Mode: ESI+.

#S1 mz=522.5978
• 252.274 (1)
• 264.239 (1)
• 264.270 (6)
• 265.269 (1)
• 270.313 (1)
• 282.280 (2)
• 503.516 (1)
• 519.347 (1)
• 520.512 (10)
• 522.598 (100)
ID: Tentative composition C36H76N+. This scan alone may not settle the call. It comes off at 14.0 min.

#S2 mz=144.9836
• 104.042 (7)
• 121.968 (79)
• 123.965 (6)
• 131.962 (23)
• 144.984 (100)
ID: Tentative composition C5H2N2NaS+. This scan alone may not settle the call. It comes off at 14.1 min.

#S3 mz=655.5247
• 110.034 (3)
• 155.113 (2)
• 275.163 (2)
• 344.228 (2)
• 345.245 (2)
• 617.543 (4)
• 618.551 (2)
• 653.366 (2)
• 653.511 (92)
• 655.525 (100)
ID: Tentative composition C40H72NaO5+. This scan alone may not settle the call. It comes off at 14.4 min.

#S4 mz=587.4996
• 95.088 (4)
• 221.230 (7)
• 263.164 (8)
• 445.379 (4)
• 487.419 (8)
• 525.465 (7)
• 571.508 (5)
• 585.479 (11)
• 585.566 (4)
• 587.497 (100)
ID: Fragments with one fitting formula: 95.088 C7H11+. It comes off at 14.5 min.

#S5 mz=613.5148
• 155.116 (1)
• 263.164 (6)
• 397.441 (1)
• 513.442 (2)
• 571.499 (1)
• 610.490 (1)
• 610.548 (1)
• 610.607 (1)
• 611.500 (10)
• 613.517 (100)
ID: Tentative composition C40H69O4+. This scan alone may not settle the call. It comes off at 14.5 min.

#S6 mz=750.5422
• 125.001 (7) C2H6O4P+
• 164.012 (8) C4H7NO4P+
• 184.075 (100)
• 361.275 (14) C23H37O3+
• 746.508 (9)
• 746.608 (18)
• 747.515 (14)
• 747.614 (20)
• 748.522 (14)
• 750.545 (30) C43H77NO7P+ precursor
ID: Tentative composition C43H77NO7P+. Likely class: Glycerophospholipids. (p = 0.83). It comes off at 14.6 min.

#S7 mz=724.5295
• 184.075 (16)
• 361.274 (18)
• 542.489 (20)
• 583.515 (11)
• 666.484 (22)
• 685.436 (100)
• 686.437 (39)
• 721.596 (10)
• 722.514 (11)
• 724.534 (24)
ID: Tentative composition C41H75NO7P+. Some main peaks are unassigned, so the spectrum may be mixed. It comes off at 14.6 min.

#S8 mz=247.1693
• 124.088 (100) C6H10N3+
• 124.890 (4)
• 125.089 (15)
• 148.090 (6) C8H10N3+ (loss of C4H9N3)
• 165.115 (6) C8H13N4+ (loss of C4H6N2)
• 189.118 (11)
• 205.149 (4)
• 206.144 (9)
• 207.137 (4)
• 247.167 (33) C12H19N6+ precursor
ID: Tentative composition C12H19N6+. (p = 0.74). It comes off at 14.6 min.

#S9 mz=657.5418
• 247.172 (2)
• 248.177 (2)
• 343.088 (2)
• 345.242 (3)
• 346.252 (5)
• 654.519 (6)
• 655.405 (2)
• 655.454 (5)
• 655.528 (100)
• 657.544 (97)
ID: Tentative composition C40H74NaO5+. This scan alone may not settle the call. It comes off at 14.6 min.

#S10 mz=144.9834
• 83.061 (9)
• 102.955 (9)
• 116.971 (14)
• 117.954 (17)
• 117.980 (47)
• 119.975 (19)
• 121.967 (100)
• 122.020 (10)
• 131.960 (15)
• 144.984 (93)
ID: Reads as inorganic or metal-containing ion. This scan alone may not settle the call. (p = 0.78). It comes off at 14.7 min.

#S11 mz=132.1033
• 78.998 (9)
• 86.097 (99) C5H12N+ (loss of CH2O2)
• 98.018 (5)
• 100.125 (5)
• 109.019 (8)
• 110.016 (9)
• 111.020 (7)
• 115.965 (8)
• 117.972 (6)
• 132.104 (100) C6H14NO2+ precursor
ID: Tentatively Leucine, CC(C)CC(N)C(=O)O or a related isomer (C6H13NO2, [M+H]+). Likely class: Carboxylic acids and derivatives. This scan alone may not settle the call. (p = 0.54). It comes off at 14.7 min.
Ranked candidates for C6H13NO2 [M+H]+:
  Leucine, CC(C)CC(N)C(=O)O: 54%
  Isoleucine, CCC(C)C(N)C(=O)O: 10%
  none of these: 36%

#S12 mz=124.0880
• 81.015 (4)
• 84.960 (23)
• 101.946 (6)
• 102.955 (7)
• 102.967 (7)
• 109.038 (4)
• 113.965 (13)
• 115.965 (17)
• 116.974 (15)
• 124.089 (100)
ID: Tentative composition C6H10N3+. This scan alone may not settle the call. It comes off at 14.7 min.

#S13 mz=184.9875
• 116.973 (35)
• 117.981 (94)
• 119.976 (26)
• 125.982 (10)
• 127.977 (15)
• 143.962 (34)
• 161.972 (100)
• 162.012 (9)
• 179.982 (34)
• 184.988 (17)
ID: Reads as inorganic or metal-containing ion. (p = 0.80). It comes off at 14.7 min.

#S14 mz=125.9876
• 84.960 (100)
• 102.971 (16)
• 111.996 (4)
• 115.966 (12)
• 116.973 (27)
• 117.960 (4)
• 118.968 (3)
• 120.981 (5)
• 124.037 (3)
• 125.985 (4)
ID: Reads as inorganic or metal-containing ion. (p = 0.80). It comes off at 14.7 min.

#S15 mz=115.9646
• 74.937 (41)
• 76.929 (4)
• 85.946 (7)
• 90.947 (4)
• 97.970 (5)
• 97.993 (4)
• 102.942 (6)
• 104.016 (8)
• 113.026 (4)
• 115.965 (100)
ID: Reads as inorganic or metal-containing ion. This scan alone may not settle the call. (p = 0.73). It comes off at 14.7 min.

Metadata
Organism or sample type: Mus musculus
Acquired on: maXis
Time: 11 months
Material: feces
Extract: ethanol-water (9:1)
Health: NASH, HCC, CD8KO
Strain: C57Bl/6
Genotype: Cd8a knockout
Method: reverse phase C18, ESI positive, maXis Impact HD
Treatment: high-fat diet
Antibiotics: none
Project: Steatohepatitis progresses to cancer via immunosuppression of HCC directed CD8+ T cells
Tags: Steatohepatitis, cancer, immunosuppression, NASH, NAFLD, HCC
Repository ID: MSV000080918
